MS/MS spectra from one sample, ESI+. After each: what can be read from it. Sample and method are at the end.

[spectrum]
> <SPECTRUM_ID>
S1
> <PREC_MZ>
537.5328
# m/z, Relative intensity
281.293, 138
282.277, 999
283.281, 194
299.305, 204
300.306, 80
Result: [M+H]+ of C34H68N2O2; a weak lead is N-[2-(hexadecanoylamino)ethyl]hexadecanamide, CCCCCCCCCCCCCCCC(=O)NCCNC(=O)CCCCCCCCCCCCCCC or something close to it. Class: Fatty Acyls. Retention time: 10.1 min.
Peak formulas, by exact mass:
281.293: C18H37N2+
282.277: C18H36NO+
299.305: C18H39N2O+
Chance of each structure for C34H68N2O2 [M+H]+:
N-[2-(hexadecanoylamino)ethyl]hexadecanamide, CCCCCCCCCCCCCCCC(=O)NCCNC(=O)CCCCCCCCCCCCCCC 67%
something else 33%

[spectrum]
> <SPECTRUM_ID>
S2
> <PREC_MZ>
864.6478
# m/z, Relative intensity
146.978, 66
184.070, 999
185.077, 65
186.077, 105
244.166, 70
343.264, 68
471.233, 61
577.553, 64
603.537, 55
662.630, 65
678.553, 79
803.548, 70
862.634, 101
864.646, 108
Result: Tentative composition C50H91NO8P+. Retention time: 10.1 min.

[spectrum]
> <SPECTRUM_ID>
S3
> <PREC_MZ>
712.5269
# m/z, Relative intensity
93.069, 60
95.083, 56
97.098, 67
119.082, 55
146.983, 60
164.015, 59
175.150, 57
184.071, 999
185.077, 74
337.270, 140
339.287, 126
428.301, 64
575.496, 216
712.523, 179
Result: Tentative composition C40H75NO7P+. Class: Glycerophospholipids. Retention time: 10.5 min.
Peak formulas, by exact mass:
93.069: C7H9+
146.983: C4H4O4P+
337.270: C21H37O3+
339.287: C21H39O3+
575.496: C37H67O4+
712.523: precursor

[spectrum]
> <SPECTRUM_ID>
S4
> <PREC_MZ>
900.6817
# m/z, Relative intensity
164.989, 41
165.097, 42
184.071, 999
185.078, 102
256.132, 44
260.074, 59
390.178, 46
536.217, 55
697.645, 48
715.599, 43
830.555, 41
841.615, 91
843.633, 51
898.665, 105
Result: Probably PC O-46:8, C54H94NO7P, as [M+H]+. A better scan would help confirm this. Retention time: 9.9 min.
Peak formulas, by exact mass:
185.078: C9H13O4+
256.132: C16H18NO2+
390.178: C21H29NO4P+
697.645: C47H85O3+

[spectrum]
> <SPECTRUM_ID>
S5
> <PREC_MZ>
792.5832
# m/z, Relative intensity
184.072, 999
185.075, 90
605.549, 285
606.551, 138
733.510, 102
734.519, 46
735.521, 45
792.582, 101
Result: Tentatively the lipid PC O-38:6 (C46H82NO7P, [M+H]+). A better scan would help confirm this. Retention time: 9.7 min.
Peak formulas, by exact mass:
733.510: C43H74O7P+
735.521: C43H76O7P+
792.582: precursor

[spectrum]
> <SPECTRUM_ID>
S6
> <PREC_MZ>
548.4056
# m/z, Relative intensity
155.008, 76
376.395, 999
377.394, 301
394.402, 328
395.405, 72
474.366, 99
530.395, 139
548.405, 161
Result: Tentative composition C29H59NO6P+. Retention time: 9.4 min.

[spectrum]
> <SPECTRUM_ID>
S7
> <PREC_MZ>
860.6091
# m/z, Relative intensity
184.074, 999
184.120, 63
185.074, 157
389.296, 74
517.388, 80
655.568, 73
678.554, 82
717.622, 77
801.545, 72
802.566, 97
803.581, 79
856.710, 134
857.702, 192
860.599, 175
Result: Tentatively the lipid PC 42:7 (C50H86NO8P, [M+H]+). Retention time: 10.4 min.
Peak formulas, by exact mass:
802.566: C47H81NO7P+
860.599: precursor

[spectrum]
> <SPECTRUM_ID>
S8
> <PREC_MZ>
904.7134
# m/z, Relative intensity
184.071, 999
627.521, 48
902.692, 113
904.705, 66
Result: Ion C54H99NO7P+, likely [M+H]+ of C54H98NO7P; structure open. Class: Glycerophospholipids. Retention time: 9.9 min.

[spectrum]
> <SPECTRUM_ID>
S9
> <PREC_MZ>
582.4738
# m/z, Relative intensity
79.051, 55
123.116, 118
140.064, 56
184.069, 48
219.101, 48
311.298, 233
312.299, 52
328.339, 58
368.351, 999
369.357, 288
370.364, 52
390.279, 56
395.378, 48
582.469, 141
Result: Tentative composition C34H64NO6+. A better scan would help confirm this. Retention time: 9.8 min.
Peak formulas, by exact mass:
123.116: C9H15+
219.101: C13H15O3+
368.351: C23H46NO2+
370.364: C23H48NO2+
390.279: C20H40NO6+
582.469: precursor

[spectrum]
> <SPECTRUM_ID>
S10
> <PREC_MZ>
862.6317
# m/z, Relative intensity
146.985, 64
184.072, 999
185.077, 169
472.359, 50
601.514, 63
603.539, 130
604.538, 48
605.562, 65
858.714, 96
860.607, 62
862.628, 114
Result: Probably PC 42:6, C50H88NO8P, as [M+H]+. Retention time: 9.4 min.
Peak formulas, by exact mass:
601.514: C39H69O4+
862.628: precursor

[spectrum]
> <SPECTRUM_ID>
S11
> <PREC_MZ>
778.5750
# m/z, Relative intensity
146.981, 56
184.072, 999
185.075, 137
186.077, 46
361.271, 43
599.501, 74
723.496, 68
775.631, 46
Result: Ion C45H81NO7P+, likely [M+H]+ of C45H80NO7P; structure open. Retention time: 10.7 min.
Peak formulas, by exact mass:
361.271: C23H37O3+
599.501: C39H67O4+

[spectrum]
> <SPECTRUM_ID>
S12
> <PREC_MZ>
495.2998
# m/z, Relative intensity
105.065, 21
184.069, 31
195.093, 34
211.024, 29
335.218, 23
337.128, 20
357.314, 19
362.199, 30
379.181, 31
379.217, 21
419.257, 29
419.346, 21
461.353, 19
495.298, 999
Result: Ion formula C29H45NaO3P+; adduct and structure open. This ion alone may not settle the call. Retention time: 9.8 min.

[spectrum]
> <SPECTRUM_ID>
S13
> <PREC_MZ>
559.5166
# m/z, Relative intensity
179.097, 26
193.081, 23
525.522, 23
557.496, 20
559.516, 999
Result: Ion formula C34H68N2NaO2+; adduct and structure open. This ion alone may not settle the call. Retention time: 10.1 min.

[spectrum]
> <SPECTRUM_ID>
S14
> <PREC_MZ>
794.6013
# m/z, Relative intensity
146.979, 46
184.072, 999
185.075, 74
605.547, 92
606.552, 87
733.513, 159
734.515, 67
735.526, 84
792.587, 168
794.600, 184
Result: Probably PC O-38:5, C46H84NO7P, as [M+H]+. A better scan would help confirm this. Retention time: 9.6 min.
Peak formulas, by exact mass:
605.547: C39H73O4+
735.526: C43H76O7P+
794.600: precursor

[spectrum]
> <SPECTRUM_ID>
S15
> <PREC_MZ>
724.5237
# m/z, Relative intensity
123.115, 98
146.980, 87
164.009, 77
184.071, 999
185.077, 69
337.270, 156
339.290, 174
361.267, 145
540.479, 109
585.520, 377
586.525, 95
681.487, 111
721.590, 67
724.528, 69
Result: Tentative composition C41H75NO7P+. Retention time: 10.5 min.
Peak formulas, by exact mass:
123.115: C9H15+
164.009: C4H7NO4P+
337.270: C21H37O3+
339.290: C24H37N+•
585.520: C39H69O3+
724.528: precursor

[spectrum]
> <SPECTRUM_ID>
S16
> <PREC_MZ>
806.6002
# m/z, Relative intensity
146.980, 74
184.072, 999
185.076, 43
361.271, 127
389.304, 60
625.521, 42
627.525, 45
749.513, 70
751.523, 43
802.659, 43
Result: Tentative composition C47H85NO7P+. A better scan would help confirm this. Retention time: 9.4 min.
Peak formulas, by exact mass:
361.271: C23H37O3+

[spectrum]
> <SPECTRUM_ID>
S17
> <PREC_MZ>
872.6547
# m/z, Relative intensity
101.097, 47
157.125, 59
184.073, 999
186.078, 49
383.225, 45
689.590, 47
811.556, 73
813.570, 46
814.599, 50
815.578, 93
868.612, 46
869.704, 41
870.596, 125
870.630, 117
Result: Tentative composition C52H91NO7P+. A better scan would help confirm this. Retention time: 10.2 min.
Peak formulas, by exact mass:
689.590: C44H82O3P+
813.570: C49H82O7P+
814.599: C49H85NO6P+

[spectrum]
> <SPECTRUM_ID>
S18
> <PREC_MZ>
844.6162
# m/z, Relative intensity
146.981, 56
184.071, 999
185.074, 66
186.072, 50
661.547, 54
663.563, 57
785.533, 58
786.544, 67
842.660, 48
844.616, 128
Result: Tentative composition C48H88NNaO7P+. Retention time: 9.7 min.
Peak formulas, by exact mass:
146.981: C2H5NaO4P+
186.072: C6H13NNaO4+
785.533: C45H79NaO7P+
844.616: precursor

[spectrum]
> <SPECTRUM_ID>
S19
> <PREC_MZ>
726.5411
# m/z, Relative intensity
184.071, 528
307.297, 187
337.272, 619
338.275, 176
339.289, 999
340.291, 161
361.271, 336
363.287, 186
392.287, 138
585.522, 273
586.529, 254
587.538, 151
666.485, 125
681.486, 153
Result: Tentative composition C41H77NO7P+. Class: Glycerophospholipids. Retention time: 9.9 min.
Peak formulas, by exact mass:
307.297: C21H39O+
337.272: C21H37O3+
361.271: C23H37O3+
363.287: C23H39O3+
392.287: C20H43NO4P+
585.522: C39H69O3+
586.529: C35H73NO3P+
587.538: C39H71O3+

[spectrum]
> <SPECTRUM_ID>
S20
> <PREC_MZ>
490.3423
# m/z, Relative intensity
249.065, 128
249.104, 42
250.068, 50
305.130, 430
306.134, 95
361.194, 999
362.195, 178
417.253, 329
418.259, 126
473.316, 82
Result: Tentative composition C29H49NO3P+. A better scan would help confirm this. Retention time: 9.8 min.

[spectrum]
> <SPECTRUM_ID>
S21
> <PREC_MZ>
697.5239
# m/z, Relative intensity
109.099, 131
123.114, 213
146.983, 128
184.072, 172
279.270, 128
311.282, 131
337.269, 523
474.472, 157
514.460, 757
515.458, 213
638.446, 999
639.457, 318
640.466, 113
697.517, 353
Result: Ion C37H75N2NaO6P+, likely [M+Na]+ of C37H75N2O6P; structure open. Class: Sphingolipids. Retention time: 10.1 min.
Peak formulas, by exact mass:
109.099: C8H13+
146.983: C4H4O4P+
638.446: C34H66NNaO6P+
697.517: precursor

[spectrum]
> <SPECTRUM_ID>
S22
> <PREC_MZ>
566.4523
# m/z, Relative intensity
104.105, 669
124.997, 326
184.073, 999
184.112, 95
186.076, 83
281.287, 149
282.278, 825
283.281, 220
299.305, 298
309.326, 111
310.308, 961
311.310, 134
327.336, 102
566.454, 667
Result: Fragments with one fitting formula: 104.105 C5H14NO+. Retention time: 9.5 min.

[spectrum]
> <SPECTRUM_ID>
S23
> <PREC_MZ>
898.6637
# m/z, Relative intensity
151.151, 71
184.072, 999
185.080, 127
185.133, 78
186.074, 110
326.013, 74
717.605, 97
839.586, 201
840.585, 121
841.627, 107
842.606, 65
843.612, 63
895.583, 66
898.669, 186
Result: Tentative composition C54H93NO7P+. Retention time: 9.7 min.
Peak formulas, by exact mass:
185.080: C9H13O4+
186.074: C8H12NO4+
839.586: C51H84O7P+
840.585: C50H83NO7P+
841.627: C51H88NO6P+•
898.669: precursor

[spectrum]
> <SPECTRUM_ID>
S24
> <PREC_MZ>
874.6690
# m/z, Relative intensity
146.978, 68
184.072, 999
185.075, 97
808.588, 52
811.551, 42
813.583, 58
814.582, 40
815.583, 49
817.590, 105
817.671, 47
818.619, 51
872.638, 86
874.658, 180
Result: Tentative composition C52H93NO7P+. A better scan would help confirm this. Retention time: 10.3 min.
Peak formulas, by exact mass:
808.588: C50H83NO5P+
815.583: C49H84O7P+
817.590: C48H84NO7P+•
874.658: precursor

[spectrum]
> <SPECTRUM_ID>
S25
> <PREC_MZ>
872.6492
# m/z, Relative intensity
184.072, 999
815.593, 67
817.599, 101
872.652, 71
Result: Tentative composition C50H92NNaO7P+. Class: Glycerophospholipids. This ion alone may not settle the call. Retention time: 9.9 min.

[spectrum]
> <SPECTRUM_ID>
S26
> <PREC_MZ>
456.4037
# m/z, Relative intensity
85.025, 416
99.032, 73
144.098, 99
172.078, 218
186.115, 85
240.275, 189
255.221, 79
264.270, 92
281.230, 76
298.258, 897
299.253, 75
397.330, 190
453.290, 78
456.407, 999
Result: Precursor loses C3H9N to 397.330. Retention time: 9.5 min.

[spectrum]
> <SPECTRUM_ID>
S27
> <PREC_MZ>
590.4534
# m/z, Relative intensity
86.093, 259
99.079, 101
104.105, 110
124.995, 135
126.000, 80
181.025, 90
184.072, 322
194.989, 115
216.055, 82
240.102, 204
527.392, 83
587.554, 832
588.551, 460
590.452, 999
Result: Tentative composition C32H65NO6P+. Retention time: 9.4 min.

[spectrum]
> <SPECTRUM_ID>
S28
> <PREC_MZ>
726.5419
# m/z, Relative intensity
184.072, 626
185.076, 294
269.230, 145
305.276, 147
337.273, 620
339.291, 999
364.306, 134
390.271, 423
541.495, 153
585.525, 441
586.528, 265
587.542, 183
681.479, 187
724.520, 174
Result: Tentative composition C41H77NO7P+. Class: Glycerophospholipids. Retention time: 10.9 min.
Peak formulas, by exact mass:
339.291: C24H37N+•
390.271: C20H41NO4P+
541.495: C37H65O2+
586.528: C35H73NO3P+
681.479: C39H70O7P+

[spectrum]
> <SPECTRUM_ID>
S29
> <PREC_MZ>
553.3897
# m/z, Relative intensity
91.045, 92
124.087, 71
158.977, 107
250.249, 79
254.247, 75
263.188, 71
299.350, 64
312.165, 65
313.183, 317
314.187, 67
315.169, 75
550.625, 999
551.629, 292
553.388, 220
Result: Tentative composition C30H58NaO5S+. A better scan would help confirm this. Much of the strong signal is not assigned to this ion. Retention time: 10.9 min.

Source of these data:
Source: Homo sapiens
Mass spectrometer: maXis
Sample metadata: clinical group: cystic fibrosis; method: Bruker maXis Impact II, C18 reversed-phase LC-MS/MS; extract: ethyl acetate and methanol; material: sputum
Study: Longitudinal CF Sputum Samples
